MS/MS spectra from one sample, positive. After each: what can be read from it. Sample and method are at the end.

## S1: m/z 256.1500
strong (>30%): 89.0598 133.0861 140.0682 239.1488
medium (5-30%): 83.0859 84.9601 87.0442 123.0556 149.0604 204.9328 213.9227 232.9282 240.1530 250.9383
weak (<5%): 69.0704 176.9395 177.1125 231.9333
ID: Fragments with one fitting formula: 89.0598 C4H9O2+, 83.0859 C6H11+. Often a marker: 89.0598 (polyethylene glycol unit); isomers are possible. Formula: undetermined. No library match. RT 0.2 min.

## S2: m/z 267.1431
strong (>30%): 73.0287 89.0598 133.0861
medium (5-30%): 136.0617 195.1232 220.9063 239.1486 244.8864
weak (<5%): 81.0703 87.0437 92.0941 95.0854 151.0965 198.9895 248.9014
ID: C11H23O7+; most likely C11H22O7 as [M+H]+. No structure assigned. A better scan would help confirm this. Estimated probability 0.83. RT 0.2 min.
Fragment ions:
m/z 239.1486 C10H23O6+
m/z 195.1232 C8H19O5+
m/z 151.0965 C6H15O4+
m/z 133.0861 C6H13O3+
m/z 89.0598 C4H9O2+
m/z 73.0287 C3H5O2+
Chance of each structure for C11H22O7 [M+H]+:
O=COCCOCCOCCOCCOCCO (in silico) (18%)
something else (82%)

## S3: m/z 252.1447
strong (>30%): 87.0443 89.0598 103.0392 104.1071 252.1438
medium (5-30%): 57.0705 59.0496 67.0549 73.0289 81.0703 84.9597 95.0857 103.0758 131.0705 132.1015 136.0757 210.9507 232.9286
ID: Tentative composition C10H22NO6+. Estimated probability 0.59. RT 0.2 min.
Fragment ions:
m/z 252.1438 precursor
m/z 136.0757 C8H10NO+
m/z 132.1015 C6H14NO2+
m/z 131.0705 C6H11O3+
m/z 104.1071 C5H14NO+
m/z 103.0758 C5H11O2+
m/z 103.0392 C4H7O3+
m/z 95.0857 C7H11+
m/z 89.0598 C4H9O2+
m/z 87.0443 C4H7O2+
m/z 81.0703 C6H9+
m/z 73.0289 C3H5O2+
m/z 67.0549 C5H7+
m/z 59.0496 C3H7O+
m/z 57.0705 C4H9+
Chance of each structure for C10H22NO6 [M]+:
C[N+](C)(C)CCOC(=O)C(O)C(O)C(O)CO (in silico) (16%)
something else (84%)

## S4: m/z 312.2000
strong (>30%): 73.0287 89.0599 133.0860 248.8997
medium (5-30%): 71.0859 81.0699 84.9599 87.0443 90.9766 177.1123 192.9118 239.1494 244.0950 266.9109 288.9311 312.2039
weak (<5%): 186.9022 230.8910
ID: Tentative composition C13H30NO7+. A better scan would help confirm this. Estimated probability 0.70. RT 0.2 min.
Fragment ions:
m/z 312.2039 precursor
m/z 239.1494 C10H23O6+
m/z 177.1123 C8H17O4+
m/z 133.0860 C6H13O3+
m/z 89.0599 C4H9O2+
m/z 87.0443 C4H7O2+
m/z 81.0699 C6H9+
m/z 73.0287 C3H5O2+
m/z 71.0859 C5H11+
Chance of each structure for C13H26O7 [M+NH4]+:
O=CCCOCCOCCOCCOCCOCCO (in silico) (11%)
OCCOCCOCCOCCOCCOCC1CO1 (4%)
something else (85%)

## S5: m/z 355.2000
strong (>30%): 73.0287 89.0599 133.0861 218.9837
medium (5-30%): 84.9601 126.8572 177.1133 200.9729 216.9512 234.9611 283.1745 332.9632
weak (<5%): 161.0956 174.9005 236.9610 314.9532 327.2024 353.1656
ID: Fragments with one fitting formula: 89.0599 C4H9O2+, 73.0287 C3H5O2+. Often a marker: 89.0599 (polyethylene glycol unit); isomers are possible. Formula: undetermined. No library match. RT 0.2 min.

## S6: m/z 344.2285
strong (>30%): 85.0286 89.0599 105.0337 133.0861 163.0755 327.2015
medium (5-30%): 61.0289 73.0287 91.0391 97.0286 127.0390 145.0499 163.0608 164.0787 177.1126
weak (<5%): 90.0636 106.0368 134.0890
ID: [M+NH4]+ of C14H30O8, probably heptaethylene glycol, OCCOCCOCCOCCOCCOCCOCCO. Class: Organooxygen compounds. Estimated probability 0.85. RT 0.2 min.
Fragment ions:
m/z 327.2015 C14H31O8+
m/z 177.1126 C8H17O4+ (*CCOCCOCCOCCO)
m/z 163.0755 C10H11O2+
m/z 163.0608 C6H11O5+
m/z 145.0499 C6H9O4+
m/z 133.0861 C6H13O3+ (*CCOCCOCCO)
m/z 127.0390 C6H7O3+
m/z 105.0337 C7H5O+
m/z 97.0286 C5H5O2+
m/z 91.0391 C3H7O3+
m/z 89.0599 C4H9O2+ (*CCOCCO)
m/z 85.0286 C4H5O2+
m/z 73.0287 C3H5O2+
m/z 61.0289 C2H5O2+
Chance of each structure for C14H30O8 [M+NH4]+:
heptaethylene glycol, OCCOCCOCCOCCOCCOCCOCCO (85%)
something else (15%)

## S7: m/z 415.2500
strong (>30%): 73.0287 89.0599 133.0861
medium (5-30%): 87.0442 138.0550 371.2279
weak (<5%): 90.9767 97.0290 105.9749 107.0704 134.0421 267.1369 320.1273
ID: Fragments with one fitting formula: 89.0599 C4H9O2+, 87.0442 C4H7O2+, 73.0287 C3H5O2+. Often a marker: 89.0599 (polyethylene glycol unit); isomers are possible. Formula: undetermined. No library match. RT 0.2 min.

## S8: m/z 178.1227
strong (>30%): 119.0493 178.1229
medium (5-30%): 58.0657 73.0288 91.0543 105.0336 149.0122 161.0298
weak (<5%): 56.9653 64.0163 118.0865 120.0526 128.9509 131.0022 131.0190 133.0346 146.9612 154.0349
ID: Tentatively trimethyl(phenacyl)azanium, C[N+](C)(C)CC(=O)c1ccccc1 or a related isomer (C11H16NO, [M]+). Estimated probability 0.51. RT 0.2 min.
Fragment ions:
m/z 178.1229 precursor
m/z 119.0493 C8H7O+
m/z 105.0336 C7H5O+
m/z 91.0543 C7H7+
m/z 58.0657 C3H8N+
Chance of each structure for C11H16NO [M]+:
trimethyl(phenacyl)azanium, C[N+](C)(C)CC(=O)c1ccccc1 (50%)
something else (50%)

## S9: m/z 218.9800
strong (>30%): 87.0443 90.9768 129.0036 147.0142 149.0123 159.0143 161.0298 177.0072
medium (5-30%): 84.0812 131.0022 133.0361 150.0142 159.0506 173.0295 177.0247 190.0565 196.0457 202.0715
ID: Likely inorganic or metal-containing ion. A better scan would help confirm this. Estimated probability 0.78. RT 0.2 min.

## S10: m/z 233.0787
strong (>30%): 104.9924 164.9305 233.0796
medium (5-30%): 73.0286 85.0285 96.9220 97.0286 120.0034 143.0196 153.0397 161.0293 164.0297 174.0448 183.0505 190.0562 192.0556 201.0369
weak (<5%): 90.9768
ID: Composition C11H14NaO4+; not identified further. This ion alone may not settle the call. Some main peaks are unassigned, so the spectrum may be mixed. RT 0.3 min.

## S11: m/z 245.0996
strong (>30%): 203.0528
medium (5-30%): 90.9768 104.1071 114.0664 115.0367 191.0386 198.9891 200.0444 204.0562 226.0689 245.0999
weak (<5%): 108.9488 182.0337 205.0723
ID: C9H18NaO6+; most likely C9H18O6 as [M+Na]+. No structure assigned. A better scan would help confirm this. Estimated probability 0.71. RT 0.3 min.
Fragment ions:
m/z 245.0999 precursor
m/z 203.0528 C6H12NaO6+
m/z 115.0367 C3H8NaO3+

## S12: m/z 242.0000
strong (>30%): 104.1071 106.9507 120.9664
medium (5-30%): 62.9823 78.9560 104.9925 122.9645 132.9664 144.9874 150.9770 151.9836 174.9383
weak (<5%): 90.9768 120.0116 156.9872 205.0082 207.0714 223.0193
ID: Likely inorganic or metal-containing ion. A better scan would help confirm this. Estimated probability 0.78. RT 0.3 min.

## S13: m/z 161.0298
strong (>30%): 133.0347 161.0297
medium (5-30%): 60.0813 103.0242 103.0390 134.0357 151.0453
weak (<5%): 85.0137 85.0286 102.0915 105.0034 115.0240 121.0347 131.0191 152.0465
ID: Reads as magnesium adduct ion (MgC4H9O5+). Estimated probability 0.94. RT 0.3 min.

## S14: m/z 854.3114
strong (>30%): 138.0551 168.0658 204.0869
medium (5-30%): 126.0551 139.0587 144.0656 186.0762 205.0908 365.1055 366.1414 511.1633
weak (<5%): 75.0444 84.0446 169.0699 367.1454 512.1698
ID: C32H56NO25+; most likely C32H55NO25 as [M+H]+. No structure assigned. Class: Organooxygen compounds. Estimated probability 0.99. RT 0.3 min.
Fragment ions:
m/z 511.1633 C20H31O15+
m/z 366.1414 C14H24NO10+
m/z 365.1055 C24H15NO3+•
m/z 204.0869 C8H14NO5+
m/z 186.0762 C8H12NO4+
m/z 168.0658 C8H10NO3+
m/z 144.0656 C6H10NO3+
m/z 138.0551 C7H8NO2+
m/z 126.0551 C6H8NO2+
m/z 75.0444 C3H7O2+
Chance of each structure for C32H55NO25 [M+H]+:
CC(=O)NC1C(OC2C(O)C(CO)OC(OC3C(CO)OC(O)C(O)C3O)C2O)OC(CO)C(OC2OC(C)C(O)C(O)C2O)C1OC1OC(CO)C(O)C(O)C1O (5%)
Glycan LNFP III, CC(=O)NC1C(OC2C(O)C(CO)OC(OC3C(CO)OC(O)C(O)C3O)C2O)OC(CO)C(OC2OC(CO)C(O)C(O)C2O)C1OC1OC(C)C(O)C(O)C1O (5%)
CC(=O)NC1C(OC2C(CO)OC(OC3C(CO)OC(O)C(O)C3O)C(O)C2O)OC(CO)C(OC2OC(CO)C(O)C(O)C2O)C1OC1OC(C)C(O)C(O)C1O (4%)
Lacto-N-fucopentaose-2, CC(=O)NC1C(OC2C(O)C(CO)OC(OC(C(O)CO)C(O)C(O)C=O)C2O)OC(CO)C(OC2OC(C)C(O)C(O)C2O)C1OC1OC(CO)C(O)C(O)C1O (4%)
something else (82%)

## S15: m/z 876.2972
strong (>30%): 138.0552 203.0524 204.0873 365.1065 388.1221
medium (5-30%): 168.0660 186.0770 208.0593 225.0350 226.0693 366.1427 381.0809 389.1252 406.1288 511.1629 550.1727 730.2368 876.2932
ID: C32H55NNaO25+; most likely C32H55NO25 as [M+Na]+. No structure assigned. Class: Organooxygen compounds. Estimated probability 0.97. RT 0.3 min.
Fragment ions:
m/z 876.2932 precursor
m/z 730.2368 C26H45NNaO21+
m/z 550.1727 C20H33NNaO15+
m/z 226.0693 C8H13NNaO5+
m/z 204.0873 C8H14NO5+
m/z 203.0524 C6H12NaO6+
m/z 186.0770 C8H12NO4+
m/z 168.0660 C8H10NO3+
m/z 138.0552 C7H8NO2+
Chance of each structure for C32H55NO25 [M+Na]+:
Lacto-N-fucopentaose V, CC(=O)NC1C(OC2C(O)C(CO)OC(OC(C(O)CO)C(OC3OC(C)C(O)C(O)C3O)C(O)C=O)C2O)OC(CO)C(O)C1OC1OC(CO)C(O)C(O)C1O (7%)
CC(=O)NC1C(OC2C(O)C(CO)OC(OC3C(CO)OC(OC4OC(C)C(O)C(O)C4O)C(O)C3O)C2O)OC(CO)C(O)C1OC1OC(CO)C(O)C(O)C1O (4%)
CC(=O)NC1C(OC2C(O)C(CO)OC(OC3C(CO)OC(O)C(O)C3OC3OC(C)C(O)C(O)C3O)C2O)OC(CO)C(O)C1OC1OC(CO)C(O)C(O)C1O (4%)
Lacto-N-fucopentaose-2, CC(=O)NC1C(OC2C(O)C(CO)OC(OC(C(O)CO)C(O)C(O)C=O)C2O)OC(CO)C(OC2OC(C)C(O)C(O)C2O)C1OC1OC(CO)C(O)C(O)C1O (4%)
something else (81%)

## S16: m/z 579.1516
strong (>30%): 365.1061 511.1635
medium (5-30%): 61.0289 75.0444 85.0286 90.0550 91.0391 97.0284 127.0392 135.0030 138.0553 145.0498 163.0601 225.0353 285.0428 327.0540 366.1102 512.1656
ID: Fragments with one fitting formula: 91.0391 C3H7O3+, 90.0550 C3H8NO2+, 85.0286 C4H5O2+, 75.0444 C3H7O2+, 61.0289 C2H5O2+. Formula: undetermined. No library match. RT 0.3 min.

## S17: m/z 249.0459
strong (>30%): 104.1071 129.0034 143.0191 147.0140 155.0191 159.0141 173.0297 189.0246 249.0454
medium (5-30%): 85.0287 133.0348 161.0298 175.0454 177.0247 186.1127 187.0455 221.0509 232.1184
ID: Precursor loses CO to 221.0509, C2H4O2 to 189.0246, C2H2O3 to 175.0454. Formula: undetermined. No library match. RT 0.3 min.

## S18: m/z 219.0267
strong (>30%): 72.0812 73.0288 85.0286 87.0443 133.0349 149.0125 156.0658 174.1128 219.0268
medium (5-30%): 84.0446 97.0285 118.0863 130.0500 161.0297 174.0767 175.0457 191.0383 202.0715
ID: Fragments with one fitting formula: 130.0500 C5H8NO3+, 85.0286 C4H5O2+, 84.0446 C4H6NO+, 73.0288 C3H5O2+. Often a marker: 84.0446 (glutamate or glutamine fragment); isomers are possible. Formula: undetermined. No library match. RT 0.3 min.

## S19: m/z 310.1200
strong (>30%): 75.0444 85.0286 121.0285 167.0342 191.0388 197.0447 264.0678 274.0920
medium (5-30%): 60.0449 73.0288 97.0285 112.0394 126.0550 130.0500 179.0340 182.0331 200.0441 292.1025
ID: Fragments with one fitting formula: 130.0500 C5H8NO3+, 112.0394 C5H6NO2+, 85.0286 C4H5O2+, 75.0444 C3H7O2+, 73.0288 C3H5O2+, 60.0449 C2H6NO+. Formula: undetermined. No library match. RT 0.3 min.

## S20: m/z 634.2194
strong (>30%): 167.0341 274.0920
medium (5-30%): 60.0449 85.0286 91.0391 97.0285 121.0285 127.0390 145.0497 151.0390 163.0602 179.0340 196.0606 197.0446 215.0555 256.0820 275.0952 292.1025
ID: C23H40NO19+; most likely C23H39NO19 as [M+H]+. No structure assigned. Estimated probability 1.00. RT 0.3 min.
Fragment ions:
m/z 292.1025 C11H18NO8+
m/z 274.0920 C11H16NO7+
m/z 256.0820 C11H14NO6+
m/z 215.0555 C9H11O6+
m/z 197.0446 C9H9O5+
m/z 196.0606 C9H10NO4+
m/z 179.0340 C9H7O4+
m/z 167.0341 C8H7O4+
m/z 163.0602 C6H11O5+
m/z 151.0390 C8H7O3+
m/z 145.0497 C6H9O4+
m/z 127.0390 C6H7O3+
m/z 121.0285 C7H5O2+
m/z 97.0285 C5H5O2+
m/z 91.0391 C3H7O3+
m/z 85.0286 C4H5O2+
m/z 60.0449 C2H6NO+
Chance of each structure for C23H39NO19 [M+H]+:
Glycan 3'-Sialyllactose, CC(=O)NC1C(O)CC(OC2C(O)C(CO)OC(OC3C(CO)OC(O)C(O)C3O)C2O)(C(=O)O)OC1C(O)C(O)CO (30%)
Glycan 6'-Sialyllactose, CC(=O)NC1C(O)CC(OCC2OC(OC3C(CO)OC(O)C(O)C3O)C(O)C(O)C2O)(C(=O)O)OC1C(O)C(O)CO (15%)
3'-Sialyllactose, CC(=O)NC1C(O)CC(OC2C(O)C(CO)OC(OC(C(O)CO)C(O)C(O)C=O)C2O)(C(=O)O)OC1C(O)C(O)CO (9%)
CC(=O)NC1C(O)CC(OCC2OC(OC(C(O)CO)C(O)C(O)C=O)C(O)C(O)C2O)(C(=O)O)OC1C(O)C(O)CO (6%)
CC(=O)NC1C(O)CC(OC2C(O)C(CO)OC(OC3C(O)C(O)OC(CO)C3O)C2O)(C(=O)O)OC1C(O)C(O)CO (4%)
something else (36%)

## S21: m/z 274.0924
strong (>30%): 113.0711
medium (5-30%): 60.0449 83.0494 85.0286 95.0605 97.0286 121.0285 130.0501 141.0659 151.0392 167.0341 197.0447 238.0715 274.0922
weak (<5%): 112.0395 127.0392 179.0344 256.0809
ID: Composition C11H16NO7+; not identified further. A better scan would help confirm this. Some main peaks are unassigned, so the spectrum may be mixed. RT 0.3 min.

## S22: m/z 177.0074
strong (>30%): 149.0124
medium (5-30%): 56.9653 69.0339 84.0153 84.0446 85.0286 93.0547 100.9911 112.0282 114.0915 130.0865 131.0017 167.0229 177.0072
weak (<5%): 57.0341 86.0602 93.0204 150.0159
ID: Likely metal adduct ion. Estimated probability 0.70. RT 0.4 min.

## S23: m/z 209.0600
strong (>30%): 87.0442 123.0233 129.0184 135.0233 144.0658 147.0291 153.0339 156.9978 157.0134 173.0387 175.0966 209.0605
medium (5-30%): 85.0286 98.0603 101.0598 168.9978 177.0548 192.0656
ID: Reads as calcium adduct ion (CaC8H13N2O2+). Estimated probability 0.61. RT 0.4 min.

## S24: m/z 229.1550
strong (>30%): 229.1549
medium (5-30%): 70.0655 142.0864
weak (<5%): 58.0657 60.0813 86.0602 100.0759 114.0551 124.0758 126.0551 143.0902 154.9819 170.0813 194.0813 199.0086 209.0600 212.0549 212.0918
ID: Tentatively Tmap, CC(C(=O)N1CCCC1C(=O)[O-])[N+](C)(C)C (C11H21N2O3, [M]+). Class: Carboxylic acids and derivatives. Estimated probability 0.69. RT 0.4 min.
Fragment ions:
m/z 229.1549 precursor
m/z 170.0813 C8H12NO3+
m/z 142.0864 C7H12NO2+
m/z 126.0551 C6H8NO2+
m/z 124.0758 C7H10NO+
m/z 114.0551 C5H8NO2+
m/z 100.0759 C5H10NO+
m/z 86.0602 C4H8NO+
m/z 70.0655 C4H8N+
m/z 60.0813 C3H10N+
m/z 58.0657 C3H8N+
Chance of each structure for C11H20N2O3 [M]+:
Tmap, CC(C(=O)N1CCCC1C(=O)[O-])[N+](C)(C)C (69%)
something else (31%)

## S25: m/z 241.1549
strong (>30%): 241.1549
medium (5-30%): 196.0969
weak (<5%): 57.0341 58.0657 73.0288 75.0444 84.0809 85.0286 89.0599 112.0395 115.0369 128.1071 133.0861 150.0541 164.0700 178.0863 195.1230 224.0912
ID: Tentative composition C12H21N2O3+. Estimated probability 0.58. RT 0.4 min.
Fragment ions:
m/z 241.1549 precursor
m/z 196.0969 C10H14NO3+
m/z 178.0863 C10H12NO2+
m/z 164.0700 C9H10NO2+
m/z 128.1071 C7H14NO+
m/z 112.0395 C5H6NO2+
m/z 85.0286 C4H5O2+
m/z 84.0809 C5H10N+
m/z 75.0444 C3H7O2+
m/z 73.0288 C3H5O2+
m/z 58.0657 C3H8N+
m/z 57.0341 C3H5O+

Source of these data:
Source: Homo sapiens
Instrument: Q Exactive
Sample: extract: ethanol-water (9:1); method: C18 reverse phase, positive ESI, Q Exactive; material: feces; time: day 4
Repository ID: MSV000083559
